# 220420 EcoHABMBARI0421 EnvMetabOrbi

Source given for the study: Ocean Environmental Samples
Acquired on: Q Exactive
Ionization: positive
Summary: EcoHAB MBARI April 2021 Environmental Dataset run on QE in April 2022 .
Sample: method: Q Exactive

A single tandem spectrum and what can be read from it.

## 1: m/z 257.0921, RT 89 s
LARGE (>30%): 257.092 [precursor]
MEDIUM (5-30%): 185.071 [C11H9N2O+]
SMALL (<5%): 81.045 [C4H5N2+], 91.054 [C7H7+], 97.040 [C4H5N2O+], 110.060 [C6H8NO+], 113.060 [C6H9O2+], 125.034 [C5H5N2O2+], 128.070, 135.080, 149.060 [C9H9O2+], 151.075, 154.086, 165.102, 166.086, 168.102, 177.091, 194.082, 197.093, 197.129, 211.109, 212.091, 213.139, 215.103, 222.076, 239.105, 239.140, 240.086
-> Tentative composition C14H13N2O3+.
